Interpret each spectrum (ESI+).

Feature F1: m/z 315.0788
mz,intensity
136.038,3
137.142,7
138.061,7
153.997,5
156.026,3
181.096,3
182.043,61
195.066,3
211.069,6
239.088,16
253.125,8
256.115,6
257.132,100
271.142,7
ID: Ion formula probably C10H16N2NaO8+. A better scan would help confirm this. Much of the strong signal is not assigned to this ion. Eluted at 3.5 min.

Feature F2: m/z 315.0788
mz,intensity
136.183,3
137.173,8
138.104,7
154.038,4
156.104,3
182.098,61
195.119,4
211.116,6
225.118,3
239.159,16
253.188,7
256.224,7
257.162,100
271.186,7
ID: Ion formula probably C10H16N2NaO8+. A better scan would help confirm this. Much of the strong signal is not assigned to this ion. Eluted at 3.5 min.

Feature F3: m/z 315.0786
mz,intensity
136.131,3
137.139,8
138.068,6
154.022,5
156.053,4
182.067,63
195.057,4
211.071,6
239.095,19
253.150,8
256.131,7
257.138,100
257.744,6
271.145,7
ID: Ion formula probably C10H16N2NaO8+. A better scan would help confirm this. Much of the strong signal is not assigned to this ion. Eluted at 3.5 min.

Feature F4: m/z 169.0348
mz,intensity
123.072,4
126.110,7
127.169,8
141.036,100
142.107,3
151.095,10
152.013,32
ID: Ion formula probably C5H5N4O3+. A better scan would help confirm this. Eluted at 3.5 min.

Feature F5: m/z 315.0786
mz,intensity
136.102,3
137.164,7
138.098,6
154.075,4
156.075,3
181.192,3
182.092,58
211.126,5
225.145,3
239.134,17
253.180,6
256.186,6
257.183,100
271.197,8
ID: Ion formula probably C10H16N2NaO8+. A better scan would help confirm this. Much of the strong signal is not assigned to this ion. Eluted at 3.5 min.

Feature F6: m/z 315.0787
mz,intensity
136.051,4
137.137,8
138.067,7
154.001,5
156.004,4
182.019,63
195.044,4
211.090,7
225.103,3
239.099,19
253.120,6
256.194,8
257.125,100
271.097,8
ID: Ion formula probably C10H16N2NaO8+. A better scan would help confirm this. Much of the strong signal is not assigned to this ion. Eluted at 3.5 min.

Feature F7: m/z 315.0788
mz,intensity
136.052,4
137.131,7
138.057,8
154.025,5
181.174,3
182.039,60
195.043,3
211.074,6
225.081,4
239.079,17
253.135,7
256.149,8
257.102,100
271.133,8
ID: Ion formula probably C10H16N2NaO8+. A better scan would help confirm this. Much of the strong signal is not assigned to this ion. Eluted at 3.5 min.

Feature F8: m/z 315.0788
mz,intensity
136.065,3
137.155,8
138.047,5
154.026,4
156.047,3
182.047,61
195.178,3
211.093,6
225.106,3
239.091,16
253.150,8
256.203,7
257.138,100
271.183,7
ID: Ion formula probably C10H16N2NaO8+. A better scan would help confirm this. Much of the strong signal is not assigned to this ion. Eluted at 3.5 min.

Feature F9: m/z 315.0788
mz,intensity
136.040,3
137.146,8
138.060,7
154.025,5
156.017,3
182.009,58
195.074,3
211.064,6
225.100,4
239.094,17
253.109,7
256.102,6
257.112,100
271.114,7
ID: Ion formula probably C10H16N2NaO8+. A better scan would help confirm this. Much of the strong signal is not assigned to this ion. Eluted at 3.6 min.

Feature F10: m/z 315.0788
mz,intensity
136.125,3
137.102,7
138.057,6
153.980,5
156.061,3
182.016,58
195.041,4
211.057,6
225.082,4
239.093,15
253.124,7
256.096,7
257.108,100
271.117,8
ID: Ion formula probably C10H16N2NaO8+. A better scan would help confirm this. Much of the strong signal is not assigned to this ion. Eluted at 3.6 min.

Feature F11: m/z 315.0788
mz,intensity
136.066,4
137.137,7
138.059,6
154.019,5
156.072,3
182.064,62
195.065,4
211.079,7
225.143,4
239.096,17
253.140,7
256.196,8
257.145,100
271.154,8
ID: Composition C10H16N2NaO8+; not identified further. A better scan would help confirm this. Much of the strong signal is not assigned to this ion. Eluted at 3.6 min.

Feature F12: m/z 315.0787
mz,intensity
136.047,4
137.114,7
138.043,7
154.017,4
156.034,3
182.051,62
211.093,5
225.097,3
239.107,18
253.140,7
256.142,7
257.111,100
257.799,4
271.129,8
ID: Ion formula probably C10H16N2NaO8+. A better scan would help confirm this. Much of the strong signal is not assigned to this ion. Eluted at 3.6 min.

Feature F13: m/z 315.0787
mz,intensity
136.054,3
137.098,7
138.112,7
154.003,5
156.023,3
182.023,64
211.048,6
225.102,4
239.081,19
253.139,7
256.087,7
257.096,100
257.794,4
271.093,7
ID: Ion formula probably C10H16N2NaO8+. A better scan would help confirm this. Much of the strong signal is not assigned to this ion. Eluted at 3.6 min.

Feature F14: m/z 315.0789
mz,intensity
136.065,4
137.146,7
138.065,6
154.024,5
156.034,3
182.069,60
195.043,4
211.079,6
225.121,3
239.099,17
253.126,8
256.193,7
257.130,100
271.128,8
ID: Ion formula probably C10H16N2NaO8+. A better scan would help confirm this. Much of the strong signal is not assigned to this ion. Eluted at 3.6 min.

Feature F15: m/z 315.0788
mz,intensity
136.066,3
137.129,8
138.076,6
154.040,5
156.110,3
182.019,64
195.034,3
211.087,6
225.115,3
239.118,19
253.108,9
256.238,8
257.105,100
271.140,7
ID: Ion formula probably C10H16N2NaO8+. A better scan would help confirm this. Much of the strong signal is not assigned to this ion. Eluted at 3.6 min.

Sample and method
Source: Homo sapiens
Instrument: LTQ Orbitrap Velos (Thermo Scientific)
Study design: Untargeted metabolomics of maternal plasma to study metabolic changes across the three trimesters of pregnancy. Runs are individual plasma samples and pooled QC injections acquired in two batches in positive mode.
Material: maternal plasma
Title: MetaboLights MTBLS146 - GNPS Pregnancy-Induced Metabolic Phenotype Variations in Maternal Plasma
